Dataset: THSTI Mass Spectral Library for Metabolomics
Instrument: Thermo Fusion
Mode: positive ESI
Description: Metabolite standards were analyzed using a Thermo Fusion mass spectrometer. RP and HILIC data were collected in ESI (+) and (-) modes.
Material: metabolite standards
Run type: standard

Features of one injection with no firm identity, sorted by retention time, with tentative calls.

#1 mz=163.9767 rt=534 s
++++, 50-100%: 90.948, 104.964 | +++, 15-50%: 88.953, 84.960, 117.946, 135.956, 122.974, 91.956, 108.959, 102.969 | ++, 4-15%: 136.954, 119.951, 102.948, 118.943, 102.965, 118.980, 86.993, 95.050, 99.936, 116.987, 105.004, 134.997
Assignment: Likely inorganic or metal-containing ion. (p = 0.80)

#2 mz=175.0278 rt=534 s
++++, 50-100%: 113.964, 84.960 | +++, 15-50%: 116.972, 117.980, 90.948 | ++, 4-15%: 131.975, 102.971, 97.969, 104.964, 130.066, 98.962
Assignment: Likely inorganic or metal-containing ion. (p = 0.80)

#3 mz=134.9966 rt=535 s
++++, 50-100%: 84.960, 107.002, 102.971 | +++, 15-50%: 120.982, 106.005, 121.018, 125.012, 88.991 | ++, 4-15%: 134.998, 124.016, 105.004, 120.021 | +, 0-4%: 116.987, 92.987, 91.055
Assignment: Likely calcium adduct ion: CaC2H7O4+. (p = 0.91)

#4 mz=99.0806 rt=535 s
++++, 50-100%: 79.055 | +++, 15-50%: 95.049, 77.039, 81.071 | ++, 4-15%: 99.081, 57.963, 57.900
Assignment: Ion C6H11O+, likely [M+H]+ of C6H10O; structure open.

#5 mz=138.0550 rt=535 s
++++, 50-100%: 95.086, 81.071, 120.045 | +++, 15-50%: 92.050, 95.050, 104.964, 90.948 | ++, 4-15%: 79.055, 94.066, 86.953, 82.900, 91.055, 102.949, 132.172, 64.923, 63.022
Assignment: The ion is C7H8NO2+. Some main peaks are unassigned, so the spectrum may be mixed.

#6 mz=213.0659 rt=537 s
++++, 50-100%: 185.071 [C11H9N2O+], 213.066 [precursor] | +++, 15-50%: 186.055 | ++, 4-15%: 158.060 [C10H8NO+] | +, 0-4%: 186.075
Assignment: Tentatively 2-Amino-3H-phenoxazin-3-one, Nc1cc2nc3ccccc3oc-2cc1=O (C12H8N2O2, [M+H]+). This scan alone may not settle the call. (p = 0.58).
Structure candidates for C12H8N2O2 [M+H]+, most likely first: 0.58 2-Amino-3H-phenoxazin-3-one, Nc1cc2nc3ccccc3oc-2cc1=O; 0.42 something else

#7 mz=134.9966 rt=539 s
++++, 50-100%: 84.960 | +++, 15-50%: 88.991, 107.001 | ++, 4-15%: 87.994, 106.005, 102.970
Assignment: Likely calcium adduct ion: CaC2H7O4+. (p = 0.92)

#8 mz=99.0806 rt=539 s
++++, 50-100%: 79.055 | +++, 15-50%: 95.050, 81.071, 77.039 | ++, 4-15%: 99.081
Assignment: Ion C6H11O+, likely [M+H]+ of C6H10O; structure open.

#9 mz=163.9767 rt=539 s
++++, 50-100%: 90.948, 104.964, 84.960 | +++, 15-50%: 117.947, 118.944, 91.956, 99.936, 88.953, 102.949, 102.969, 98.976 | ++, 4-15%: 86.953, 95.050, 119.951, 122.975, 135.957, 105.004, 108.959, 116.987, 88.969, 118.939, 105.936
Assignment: Likely inorganic or metal-containing ion. (p = 0.80)

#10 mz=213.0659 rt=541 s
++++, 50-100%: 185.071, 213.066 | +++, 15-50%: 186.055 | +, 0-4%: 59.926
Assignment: Tentatively 2-Amino-3H-phenoxazin-3-one, Nc1cc2nc3ccccc3oc-2cc1=O (C12H8N2O2, [M+H]+).

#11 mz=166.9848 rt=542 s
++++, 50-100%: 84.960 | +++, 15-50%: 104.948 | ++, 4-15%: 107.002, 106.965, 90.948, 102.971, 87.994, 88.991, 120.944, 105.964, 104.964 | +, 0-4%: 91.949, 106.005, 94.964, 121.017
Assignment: Likely inorganic or metal-containing ion. (p = 0.80)

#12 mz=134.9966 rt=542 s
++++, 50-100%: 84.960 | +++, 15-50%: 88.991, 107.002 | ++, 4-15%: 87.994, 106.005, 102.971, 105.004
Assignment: Likely calcium adduct ion: CaC2H7O4+. (p = 0.92)

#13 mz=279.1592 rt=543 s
++++, 50-100%: 149.023 [C8H5O3+] | +++, 15-50%: 219.057, 84.960 | ++, 4-15%: 201.048, 80.948, 158.929, 232.930, 187.208, 183.107 | +, 0-4%: 204.934, 76.939, 77.951, 63.983
Assignment: Ion formula probably C16H23O4+. This spectrum alone may not be enough to confirm it. (p = 0.76)

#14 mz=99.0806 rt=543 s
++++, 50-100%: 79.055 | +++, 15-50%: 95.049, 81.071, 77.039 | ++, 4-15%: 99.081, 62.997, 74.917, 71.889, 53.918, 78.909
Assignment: Ion C6H11O+, likely [M+H]+ of C6H10O; structure open.

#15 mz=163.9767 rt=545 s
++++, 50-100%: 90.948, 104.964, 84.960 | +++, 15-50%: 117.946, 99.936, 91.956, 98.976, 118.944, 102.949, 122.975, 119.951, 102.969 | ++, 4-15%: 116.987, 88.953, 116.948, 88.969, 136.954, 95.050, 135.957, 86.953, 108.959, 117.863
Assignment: Likely inorganic or metal-containing ion. (p = 0.80)
